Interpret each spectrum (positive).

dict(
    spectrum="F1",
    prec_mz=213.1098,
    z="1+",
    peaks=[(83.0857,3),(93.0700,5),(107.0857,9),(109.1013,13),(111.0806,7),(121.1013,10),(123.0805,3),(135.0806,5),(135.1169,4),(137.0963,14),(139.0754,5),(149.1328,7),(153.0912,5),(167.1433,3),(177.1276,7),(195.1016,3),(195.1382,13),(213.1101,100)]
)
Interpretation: Best ion formula, uncertain: C9H18NaO4+. Eluted at 413 s.
Fragment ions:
  83.0857 C6H11+
  93.0700 C7H9+
  107.0857 C8H11+
  109.1013 C8H13+
  111.0806 C7H11O+
  121.1013 C9H13+
  123.0805 C8H11O+
  135.0806 C9H11O+
  137.0963 C9H13O+
  139.0754 C8H11O2+
  153.0912 C9H13O2+
  213.1101 C9H18NaO4+ precursor

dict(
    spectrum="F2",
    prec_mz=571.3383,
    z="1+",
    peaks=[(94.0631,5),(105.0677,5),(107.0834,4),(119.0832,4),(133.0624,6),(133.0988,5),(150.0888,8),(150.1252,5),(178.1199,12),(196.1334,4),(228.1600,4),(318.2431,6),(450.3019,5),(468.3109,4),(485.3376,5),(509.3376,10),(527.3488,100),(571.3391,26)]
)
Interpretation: Likely formula C32H46N2O7 ([M+H]+, ion C32H47N2O7+). Eluted at 414 s.
Fragment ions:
  196.1334 C11H18NO2+
  318.2431 C20H32NO2+
  450.3019 C29H40NO3+
  468.3109 C29H42NO4+
  485.3376 C29H45N2O4+
  509.3376 C31H45N2O4+
  527.3488 C31H47N2O5+
  571.3391 C32H47N2O7+ precursor

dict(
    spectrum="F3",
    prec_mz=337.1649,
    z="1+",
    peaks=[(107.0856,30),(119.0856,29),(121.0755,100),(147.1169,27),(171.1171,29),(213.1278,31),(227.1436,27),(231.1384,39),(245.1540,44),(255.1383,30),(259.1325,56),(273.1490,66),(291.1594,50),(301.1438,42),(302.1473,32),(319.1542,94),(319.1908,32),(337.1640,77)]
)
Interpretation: Likely formula C18H24O6 ([M+H]+, ion C18H25O6+). Eluted at 420 s.
Fragment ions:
  107.0856 C8H11+
  119.0856 C9H11+
  147.1169 C11H15+
  171.1171 C13H15+
  213.1278 C15H17O+
  227.1436 C16H19O+
  231.1384 C15H19O2+
  245.1540 C16H21O2+
  255.1383 C17H19O2+
  259.1325 C16H19O3+
  273.1490 C17H21O3+
  291.1594 C17H23O4+
  301.1438 C18H21O4+
  319.1542 C18H23O5+
  337.1640 C18H25O6+ precursor

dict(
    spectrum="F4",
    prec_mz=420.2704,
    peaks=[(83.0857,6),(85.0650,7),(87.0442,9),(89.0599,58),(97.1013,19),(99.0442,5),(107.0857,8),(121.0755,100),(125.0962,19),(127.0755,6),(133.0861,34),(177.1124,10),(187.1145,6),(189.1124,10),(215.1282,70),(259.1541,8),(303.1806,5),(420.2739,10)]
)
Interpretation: Fragments with one fitting formula: 133.0861 C6H13O3+, 127.0755 C7H11O2+, 125.0962 C8H13O+, 107.0857 C8H11+, 99.0442 C5H7O2+, 97.1013 C7H13+, 89.0599 C4H9O2+, 87.0442 C4H7O2+, 85.0650 C5H9O+, 83.0857 C6H11+. Possible markers: 133.0861 (polyethylene glycol unit), 89.0599 (polyethylene glycol unit). Eluted at 425 s.

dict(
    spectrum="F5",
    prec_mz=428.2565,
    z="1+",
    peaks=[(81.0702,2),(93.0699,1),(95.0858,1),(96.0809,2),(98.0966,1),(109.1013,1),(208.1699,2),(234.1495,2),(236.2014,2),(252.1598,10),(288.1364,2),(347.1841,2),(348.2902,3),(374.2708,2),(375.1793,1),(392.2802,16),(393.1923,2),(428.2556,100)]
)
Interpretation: Mass differences fit HCl to 392.2802, HPO3 to 348.2902. Fragments with one fitting formula: 109.1013 C8H13+, 98.0966 C6H12N+, 96.0809 C6H10N+, 95.0858 C7H11+, 93.0699 C7H9+, 81.0702 C6H9+. Eluted at 427 s.

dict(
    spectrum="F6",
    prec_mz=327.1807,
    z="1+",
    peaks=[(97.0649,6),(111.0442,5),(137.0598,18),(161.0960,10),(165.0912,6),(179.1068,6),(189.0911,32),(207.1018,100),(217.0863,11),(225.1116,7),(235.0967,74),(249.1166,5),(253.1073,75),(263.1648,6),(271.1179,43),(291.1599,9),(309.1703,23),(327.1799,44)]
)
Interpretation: Likely formula C17H26O6 ([M+H]+, ion C17H27O6+). Eluted at 429 s.
Fragment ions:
  97.0649 C6H9O+
  111.0442 C6H7O2+
  137.0598 C8H9O2+
  161.0960 C11H13O+
  165.0912 C10H13O2+
  179.1068 C11H15O2+
  207.1018 C12H15O3+
  225.1116 C12H17O4+
  253.1073 C13H17O5+
  263.1648 C16H23O3+
  271.1179 C13H19O6+
  291.1599 C17H23O4+
  309.1703 C17H25O5+
  327.1799 C17H27O6+ precursor

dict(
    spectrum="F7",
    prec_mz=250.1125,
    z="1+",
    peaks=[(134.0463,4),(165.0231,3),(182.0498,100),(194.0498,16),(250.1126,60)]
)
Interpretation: [M+H]+ of C11H15N5S; best candidate, uncertain: N-(3-methylbut-2-enyl)-2-methylsulfanyl-7H-purin-6-amine, CSc1nc(NCC=C(C)C)c2[nH]cnc2n1. Eluted at 433 s.
Candidates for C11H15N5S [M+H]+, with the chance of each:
  61% N-(3-methylbut-2-enyl)-2-methylsulfanyl-7H-purin-6-amine, CSc1nc(NCC=C(C)C)c2[nH]cnc2n1
  39% none of these
Fragment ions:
  182.0498 C6H8N5S+
  194.0498 C7H8N5S+
  250.1126 C11H16N5S+ precursor

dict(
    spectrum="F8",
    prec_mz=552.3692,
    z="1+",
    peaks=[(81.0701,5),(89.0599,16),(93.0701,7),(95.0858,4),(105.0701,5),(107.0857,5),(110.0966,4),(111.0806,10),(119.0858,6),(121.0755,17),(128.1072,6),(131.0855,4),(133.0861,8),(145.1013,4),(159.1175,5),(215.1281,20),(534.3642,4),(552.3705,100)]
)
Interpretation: Fragments with one fitting formula: 159.1175 C12H15+, 145.1013 C11H13+, 133.0861 C6H13O3+, 131.0855 C10H11+, 128.1072 C7H14NO+, 119.0858 C9H11+, 111.0806 C7H11O+, 110.0966 C7H12N+, 107.0857 C8H11+, 105.0701 C8H9+, 95.0858 C7H11+, 93.0701 C7H9+, 89.0599 C4H9O2+, 81.0701 C6H9+. Possible markers: 133.0861 (polyethylene glycol unit), 89.0599 (polyethylene glycol unit). Eluted at 440 s.

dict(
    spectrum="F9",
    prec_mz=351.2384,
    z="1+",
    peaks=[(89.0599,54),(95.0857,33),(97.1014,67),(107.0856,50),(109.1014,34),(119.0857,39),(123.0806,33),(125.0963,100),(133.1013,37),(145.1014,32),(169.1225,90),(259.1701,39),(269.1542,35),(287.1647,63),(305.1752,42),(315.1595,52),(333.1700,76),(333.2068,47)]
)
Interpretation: Likely formula C17H34O7 ([M+H]+, ion C17H35O7+). Eluted at 443 s.
Fragment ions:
  89.0599 C4H9O2+
  95.0857 C7H11+
  97.1014 C7H13+
  107.0856 C8H11+
  109.1014 C8H13+
  119.0857 C9H11+
  123.0806 C8H11O+
  125.0963 C8H13O+
  133.1013 C10H13+
  145.1014 C11H13+
  169.1225 C10H17O2+

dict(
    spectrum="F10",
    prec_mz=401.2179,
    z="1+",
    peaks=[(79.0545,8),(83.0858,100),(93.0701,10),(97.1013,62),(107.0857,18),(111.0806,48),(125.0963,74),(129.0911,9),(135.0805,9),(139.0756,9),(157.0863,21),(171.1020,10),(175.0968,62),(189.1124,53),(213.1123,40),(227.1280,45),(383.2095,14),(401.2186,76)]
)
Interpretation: Best ion formula, uncertain: C20H33O8+. Eluted at 448 s.
Fragment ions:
  79.0545 C6H7+
  83.0858 C6H11+
  93.0701 C7H9+
  97.1013 C7H13+
  107.0857 C8H11+
  111.0806 C7H11O+
  125.0963 C8H13O+
  129.0911 C7H13O2+
  135.0805 C9H11O+
  139.0756 C8H11O2+
  157.0863 C8H13O3+
  171.1020 C9H15O3+
  175.0968 C8H15O4+
  189.1124 C9H17O4+
  213.1123 C11H17O4+
  227.1280 C12H19O4+
  401.2186 C20H33O8+ precursor

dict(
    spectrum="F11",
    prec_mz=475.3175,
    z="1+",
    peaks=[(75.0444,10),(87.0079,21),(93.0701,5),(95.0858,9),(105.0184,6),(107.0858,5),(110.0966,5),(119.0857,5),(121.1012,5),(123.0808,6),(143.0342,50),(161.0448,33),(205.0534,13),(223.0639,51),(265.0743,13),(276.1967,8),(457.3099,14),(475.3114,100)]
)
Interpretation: Ranked ion formulas (unconfirmed): C27H43N2O5+ 0.76. Under C27H43N2O5+: assigned ions: 276.1967 C17H26NO2+, 161.0448 C6H9O5+, 143.0342 C6H7O4+, 123.0808 C8H11O+, 121.1012 C9H13+, 119.0857 C9H11+, 110.0966 C7H12N+, 107.0858 C8H11+, 105.0184 C3H5O4+, 95.0858 C7H11+, 93.0701 C7H9+, 87.0079 C3H3O3+, 75.0444 C3H7O2+. Eluted at 452 s.

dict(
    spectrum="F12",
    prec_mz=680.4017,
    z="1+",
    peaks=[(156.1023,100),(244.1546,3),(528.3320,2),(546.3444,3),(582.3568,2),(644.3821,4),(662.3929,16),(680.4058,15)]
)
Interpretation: Best ion formula, uncertain: C36H58NO11+. Eluted at 453 s.
Fragment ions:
  156.1023 C8H14NO2+
  662.3929 C36H56NO10+
  680.4058 C36H58NO11+ precursor

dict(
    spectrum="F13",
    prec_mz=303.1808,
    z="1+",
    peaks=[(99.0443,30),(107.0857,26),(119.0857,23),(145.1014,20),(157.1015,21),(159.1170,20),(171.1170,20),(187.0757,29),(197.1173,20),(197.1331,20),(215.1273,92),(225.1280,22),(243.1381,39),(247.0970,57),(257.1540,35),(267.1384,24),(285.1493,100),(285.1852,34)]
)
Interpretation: Likely formula C15H26O6 ([M+H]+, ion C15H27O6+). Eluted at 455 s.
Candidates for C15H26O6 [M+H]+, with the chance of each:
  16% O=C1CCCCCCCC(=O)OCCOCCOCCO1 (in silico)
  84% none of these
Fragment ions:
  99.0443 C5H7O2+
  107.0857 C8H11+
  119.0857 C9H11+
  145.1014 C11H13+
  157.1015 C12H13+
  159.1170 C12H15+
  171.1170 C13H15+
  187.0757 C12H11O2+
  197.1173 C11H17O3+
  215.1273 C11H19O4+

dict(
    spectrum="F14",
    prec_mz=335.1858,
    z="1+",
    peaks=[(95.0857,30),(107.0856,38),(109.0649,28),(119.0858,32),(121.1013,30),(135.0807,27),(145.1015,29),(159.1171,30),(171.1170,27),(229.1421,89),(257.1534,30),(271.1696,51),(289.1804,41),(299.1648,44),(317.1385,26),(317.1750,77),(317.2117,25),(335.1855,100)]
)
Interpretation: Ion formula C19H27O5+; adduct and structure open. Eluted at 458 s.
Fragment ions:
  95.0857 C7H11+
  107.0856 C8H11+
  109.0649 C7H9O+
  119.0858 C9H11+
  121.1013 C9H13+
  135.0807 C9H11O+
  145.1015 C11H13+
  159.1171 C12H15+
  171.1170 C13H15+
  257.1534 C17H21O2+
  271.1696 C18H23O2+
  289.1804 C18H25O3+
  299.1648 C19H23O3+
  317.1750 C19H25O4+
  335.1855 C19H27O5+ precursor

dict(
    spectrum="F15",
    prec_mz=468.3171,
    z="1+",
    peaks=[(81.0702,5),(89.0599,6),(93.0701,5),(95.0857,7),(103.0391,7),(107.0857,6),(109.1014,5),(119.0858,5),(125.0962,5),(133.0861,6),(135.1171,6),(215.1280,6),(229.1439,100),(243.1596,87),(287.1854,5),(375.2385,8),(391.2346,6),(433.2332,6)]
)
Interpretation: Likely formula C22H42O9 ([M+NH4]+, ion C22H46NO9+). Eluted at 467 s.
Fragment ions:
  81.0702 C6H9+
  89.0599 C4H9O2+
  93.0701 C7H9+
  95.0857 C7H11+
  103.0391 C4H7O3+
  107.0857 C8H11+
  109.1014 C8H13+
  119.0858 C9H11+
  125.0962 C8H13O+
  133.0861 C6H13O3+
  135.1171 C10H15+
  215.1280 C11H19O4+
  229.1439 C12H21O4+
  243.1596 C13H23O4+
  375.2385 C19H35O7+
  391.2346 C19H35O8+

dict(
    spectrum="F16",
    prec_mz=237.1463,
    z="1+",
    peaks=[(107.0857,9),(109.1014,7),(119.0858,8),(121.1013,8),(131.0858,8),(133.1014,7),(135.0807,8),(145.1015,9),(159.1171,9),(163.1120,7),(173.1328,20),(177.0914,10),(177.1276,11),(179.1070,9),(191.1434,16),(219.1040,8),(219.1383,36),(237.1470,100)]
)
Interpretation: Likely formula C12H22O3 ([M+Na]+, ion C12H22NaO3+). This ion alone may not settle the call. Eluted at 469 s.
Fragment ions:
  107.0857 C8H11+
  109.1014 C8H13+
  119.0858 C9H11+
  121.1013 C9H13+
  131.0858 C10H11+
  133.1014 C10H13+
  135.0807 C9H11O+
  145.1015 C11H13+
  159.1171 C12H15+
  163.1120 C11H15O+
  177.1276 C12H17O+
  237.1470 C12H22NaO3+ precursor

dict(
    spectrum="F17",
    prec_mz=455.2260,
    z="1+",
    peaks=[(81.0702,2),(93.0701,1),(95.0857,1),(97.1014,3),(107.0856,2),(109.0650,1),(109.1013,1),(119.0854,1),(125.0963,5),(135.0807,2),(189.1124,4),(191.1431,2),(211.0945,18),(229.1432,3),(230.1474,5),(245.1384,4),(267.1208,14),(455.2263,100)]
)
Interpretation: Best ion formula, uncertain: C21H36NaO9+. Eluted at 472 s.
Fragment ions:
  81.0702 C6H9+
  93.0701 C7H9+
  95.0857 C7H11+
  97.1014 C7H13+
  107.0856 C8H11+
  109.0650 C7H9O+
  109.1013 C8H13+
  119.0854 C9H11+
  125.0963 C8H13O+
  135.0807 C9H11O+
  189.1124 C9H17O4+
  191.1431 C13H19O+
  211.0945 C9H16NaO4+
  229.1432 C12H21O4+
  245.1384 C12H21O5+
  267.1208 C12H20NaO5+
  455.2263 C21H36NaO9+ precursor

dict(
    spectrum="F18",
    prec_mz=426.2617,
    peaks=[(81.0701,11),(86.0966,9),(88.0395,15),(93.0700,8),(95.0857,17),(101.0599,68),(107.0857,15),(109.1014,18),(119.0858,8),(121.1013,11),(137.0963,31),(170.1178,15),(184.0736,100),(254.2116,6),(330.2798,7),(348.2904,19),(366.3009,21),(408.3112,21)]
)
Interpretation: Ranked ion formulas (unconfirmed): C19H41NO7P+ 0.18. Fragments with one fitting formula: 170.1178 C9H16NO2+, 137.0963 C9H13O+, 121.1013 C9H13+, 119.0858 C9H11+, 109.1014 C8H13+, 107.0857 C8H11+, 101.0599 C5H9O2+, 95.0857 C7H11+, 93.0700 C7H9+, 88.0395 C3H6NO2+, 86.0966 C5H12N+, 81.0701 C6H9+. Eluted at 476 s.

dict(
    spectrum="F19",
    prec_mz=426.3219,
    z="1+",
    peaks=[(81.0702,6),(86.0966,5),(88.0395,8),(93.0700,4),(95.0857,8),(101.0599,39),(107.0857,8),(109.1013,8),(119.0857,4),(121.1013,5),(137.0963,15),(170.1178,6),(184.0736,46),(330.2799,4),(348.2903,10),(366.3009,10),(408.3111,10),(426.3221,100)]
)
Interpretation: Mass differences fit H2O to 408.3111, C2H4O2 to 366.3009. Fragments with one fitting formula: 170.1178 C9H16NO2+, 137.0963 C9H13O+, 121.1013 C9H13+, 119.0857 C9H11+, 109.1013 C8H13+, 107.0857 C8H11+, 101.0599 C5H9O2+, 95.0857 C7H11+, 93.0700 C7H9+, 88.0395 C3H6NO2+, 86.0966 C5H12N+, 81.0702 C6H9+. Eluted at 476 s.

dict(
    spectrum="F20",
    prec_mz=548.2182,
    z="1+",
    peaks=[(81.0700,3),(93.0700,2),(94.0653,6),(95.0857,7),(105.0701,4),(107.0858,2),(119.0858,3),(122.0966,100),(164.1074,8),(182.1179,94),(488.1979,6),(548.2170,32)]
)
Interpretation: Ranked ion formulas (unconfirmed): C20H38NO16+ 0.60; C24H40NO9P2+ 0.22; C33H30N3O5+ 0.10. Under C20H38NO16+: peaks explained: 488.1979 C18H34NO14+, 182.1179 C10H16NO2+, 164.1074 C10H14NO+, 95.0857 C7H11+. Eluted at 481 s.

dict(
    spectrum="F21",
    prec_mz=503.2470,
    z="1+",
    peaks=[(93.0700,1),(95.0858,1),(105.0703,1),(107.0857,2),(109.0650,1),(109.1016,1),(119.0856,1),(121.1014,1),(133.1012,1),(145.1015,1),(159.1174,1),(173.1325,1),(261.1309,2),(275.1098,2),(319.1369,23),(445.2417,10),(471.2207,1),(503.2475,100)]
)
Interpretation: Best ion formula, uncertain: C22H40NaO11+. Eluted at 481 s.
Fragment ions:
  93.0700 C7H9+
  95.0858 C7H11+
  105.0703 C8H9+
  107.0857 C8H11+
  109.0650 C7H9O+
  109.1016 C8H13+
  119.0856 C9H11+
  121.1014 C9H13+
  133.1012 C10H13+
  145.1015 C11H13+
  159.1174 C12H15+
  173.1325 C13H17+
  261.1309 C10H22NaO6+
  275.1098 C10H20NaO7+
  319.1369 C12H24NaO8+
  445.2417 C20H38NaO9+
  471.2207 C21H36NaO10+
  503.2475 C22H40NaO11+ precursor

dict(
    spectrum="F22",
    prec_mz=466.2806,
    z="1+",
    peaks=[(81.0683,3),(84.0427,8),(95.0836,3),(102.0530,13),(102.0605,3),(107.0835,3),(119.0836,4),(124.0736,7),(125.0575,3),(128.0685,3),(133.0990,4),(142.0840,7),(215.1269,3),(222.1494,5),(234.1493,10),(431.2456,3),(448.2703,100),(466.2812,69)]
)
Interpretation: Ion formula C25H40NO7+; adduct and structure open. This scan alone may not settle the call. Eluted at 482 s.
Fragment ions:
  222.1494 C13H20NO2+
  234.1493 C14H20NO2+
  448.2703 C25H38NO6+
  466.2812 C25H40NO7+ precursor

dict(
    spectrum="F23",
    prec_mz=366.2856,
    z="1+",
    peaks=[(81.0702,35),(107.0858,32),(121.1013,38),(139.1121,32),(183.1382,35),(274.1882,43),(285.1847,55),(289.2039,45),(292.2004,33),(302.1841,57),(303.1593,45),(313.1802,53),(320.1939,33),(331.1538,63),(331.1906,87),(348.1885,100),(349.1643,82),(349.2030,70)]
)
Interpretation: Fragments with one fitting formula: 139.1121 C9H15O+, 121.1013 C9H13+, 107.0858 C8H11+, 81.0702 C6H9+. Eluted at 483 s.

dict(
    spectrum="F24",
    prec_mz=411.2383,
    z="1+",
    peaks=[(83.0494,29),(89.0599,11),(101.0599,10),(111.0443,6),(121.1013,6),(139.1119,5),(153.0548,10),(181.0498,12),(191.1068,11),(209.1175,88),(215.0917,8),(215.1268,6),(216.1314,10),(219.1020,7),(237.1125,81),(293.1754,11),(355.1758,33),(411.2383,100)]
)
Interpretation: Best ion formula, uncertain: C22H35O7+. Eluted at 492 s.
Fragment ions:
  83.0494 C5H7O+
  89.0599 C4H9O2+
  101.0599 C5H9O2+
  111.0443 C6H7O2+
  121.1013 C9H13+
  139.1119 C9H15O+
  153.0548 C8H9O3+
  181.0498 C9H9O4+
  191.1068 C12H15O2+
  209.1175 C12H17O3+
  215.0917 C10H15O5+
  219.1020 C13H15O3+
  237.1125 C13H17O4+
  293.1754 C17H25O4+
  355.1758 C18H27O7+
  411.2383 C22H35O7+ precursor

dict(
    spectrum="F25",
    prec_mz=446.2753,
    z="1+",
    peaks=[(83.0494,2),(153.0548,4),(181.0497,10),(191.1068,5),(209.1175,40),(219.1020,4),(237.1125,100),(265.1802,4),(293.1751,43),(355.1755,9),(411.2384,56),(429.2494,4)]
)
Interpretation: Likely formula C22H36O8 ([M+NH4]+, ion C22H40NO8+). Eluted at 493 s.
Fragment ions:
  181.0497 C9H9O4+
  191.1068 C12H15O2+
  209.1175 C12H17O3+
  237.1125 C13H17O4+
  411.2384 C22H35O7+
  429.2494 C22H37O8+

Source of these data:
Source given for the study: environmental samples
Acquired on: Q Exactive
Material: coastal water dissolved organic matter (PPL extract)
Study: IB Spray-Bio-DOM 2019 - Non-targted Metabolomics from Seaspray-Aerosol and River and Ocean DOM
